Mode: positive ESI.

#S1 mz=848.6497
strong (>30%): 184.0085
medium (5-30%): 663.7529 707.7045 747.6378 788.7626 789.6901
Ion formula probably C50H91NO7P+. This scan alone may not settle the call. It comes off at 61.0 min.

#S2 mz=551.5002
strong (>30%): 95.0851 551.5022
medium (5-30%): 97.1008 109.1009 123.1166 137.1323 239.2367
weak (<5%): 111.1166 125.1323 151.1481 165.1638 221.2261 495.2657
Ion formula C35H67O4+; adduct and structure open. Class: Glycerolipids. Estimated probability 1.00. It comes off at 61.0 min.
Fragment ions: 95.0851 C7H11+; 97.1008 C7H13+; 109.1009 C8H13+; 111.1166 C8H15+; 123.1166 C9H15+; 125.1323 C9H17+; 137.1323 C10H17+; 151.1481 C11H19+; 165.1638 C12H21+; 221.2261 C16H29+; 239.2367 C16H31O+; 551.5022 C35H67O4+ precursor

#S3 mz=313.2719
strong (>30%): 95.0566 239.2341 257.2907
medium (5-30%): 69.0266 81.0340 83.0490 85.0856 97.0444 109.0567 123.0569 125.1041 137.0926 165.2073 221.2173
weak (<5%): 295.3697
Ion formula probably C19H37O3+. This scan alone may not settle the call. Much of the strong signal is not assigned to this ion. It comes off at 61.1 min.

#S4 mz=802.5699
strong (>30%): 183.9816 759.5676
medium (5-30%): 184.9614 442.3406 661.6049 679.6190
Tentatively the lipid PE 42:6 (C47H82NO8P, [M+H-H2O]+). Estimated probability 0.59. It comes off at 61.1 min.
Fragment ions: 759.5676 C46H80O6P+ loss of HNCO

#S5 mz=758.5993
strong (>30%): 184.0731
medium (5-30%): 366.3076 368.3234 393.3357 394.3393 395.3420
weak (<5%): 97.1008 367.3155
Ion formula probably C43H85NO7P+. Class: Glycerophospholipids. Estimated probability 0.81. It comes off at 61.2 min.
Fragment ions: 97.1008 C7H13+; 184.0731 C5H15NO4P+; 393.3357 C25H45O3+

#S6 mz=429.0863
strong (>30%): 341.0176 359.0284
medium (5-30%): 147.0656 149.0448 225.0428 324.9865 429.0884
Likely siloxane background ion. Estimated probability 0.95. It comes off at 61.3 min.

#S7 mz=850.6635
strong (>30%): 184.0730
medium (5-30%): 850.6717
Likely formula C50H92NO7P ([M+H]+, ion C50H93NO7P+). Estimated probability 0.79. It comes off at 61.4 min.
Fragment ions: 184.0730 C5H15NO4P+; 850.6717 C50H93NO7P+ precursor

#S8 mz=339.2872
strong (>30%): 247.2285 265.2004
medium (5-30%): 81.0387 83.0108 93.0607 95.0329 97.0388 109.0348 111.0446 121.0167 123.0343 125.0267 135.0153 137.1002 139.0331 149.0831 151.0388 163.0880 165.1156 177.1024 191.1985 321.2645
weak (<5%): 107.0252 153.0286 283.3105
Ion formula C21H39O3+; adduct and structure open. This scan alone may not settle the call. Much of the strong signal is not assigned to this ion. It comes off at 61.4 min.

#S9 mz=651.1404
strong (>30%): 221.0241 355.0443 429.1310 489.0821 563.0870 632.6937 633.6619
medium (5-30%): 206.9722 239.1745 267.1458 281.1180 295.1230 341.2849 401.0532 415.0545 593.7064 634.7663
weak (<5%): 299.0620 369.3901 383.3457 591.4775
Likely siloxane background ion. This scan alone may not settle the call. Estimated probability 0.93. It comes off at 61.4 min.

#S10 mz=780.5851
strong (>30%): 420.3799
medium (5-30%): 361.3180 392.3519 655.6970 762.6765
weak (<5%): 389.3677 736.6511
Ion formula C45H83NO7P+; adduct and structure open. This scan alone may not settle the call. It comes off at 61.5 min.

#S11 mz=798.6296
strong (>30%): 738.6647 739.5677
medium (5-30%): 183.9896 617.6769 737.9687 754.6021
Ion formula probably C46H89NO7P+. This scan alone may not settle the call. It comes off at 61.6 min.

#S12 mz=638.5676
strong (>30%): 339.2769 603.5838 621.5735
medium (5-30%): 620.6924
Ion formula probably C39H76NO5+. This scan alone may not settle the call. It comes off at 61.6 min.

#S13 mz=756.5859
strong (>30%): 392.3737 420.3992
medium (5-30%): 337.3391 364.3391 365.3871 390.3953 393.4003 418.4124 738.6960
Ion formula C43H83NO7P+; adduct and structure open. This scan alone may not settle the call. Much of the strong signal is not assigned to this ion. It comes off at 61.6 min.

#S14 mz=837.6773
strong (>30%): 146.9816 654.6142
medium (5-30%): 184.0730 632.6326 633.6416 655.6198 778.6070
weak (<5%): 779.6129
Likely the lipid SM 42:1;O2 (C47H95N2O6P, [M+Na]+). Estimated probability 0.79. It comes off at 61.7 min.
Fragment ions: 146.9816 C2H5NaO4P+; 654.6142 C42H81NNaO2+; 778.6070 C44H86NNaO6P+ loss of C3H9N

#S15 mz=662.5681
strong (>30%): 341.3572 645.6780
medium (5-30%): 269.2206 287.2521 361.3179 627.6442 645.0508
Ion formula probably C41H76NO5+. This scan alone may not settle the call. Much of the strong signal is not assigned to this ion. It comes off at 61.8 min.

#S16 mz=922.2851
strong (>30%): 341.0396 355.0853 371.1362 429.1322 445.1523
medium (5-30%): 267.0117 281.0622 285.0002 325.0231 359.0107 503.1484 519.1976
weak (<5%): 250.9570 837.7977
Likely siloxane background ion. This scan alone may not settle the call. Estimated probability 0.93. It comes off at 61.8 min.

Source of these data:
Organism or sample type: Homo sapiens
Acquired on: LTQ Orbitrap Velos
Run details: method: lipidomics, positive mode; treatment: mock infection; material: Calu-3 2B4 cells; time: 24 hours
Title: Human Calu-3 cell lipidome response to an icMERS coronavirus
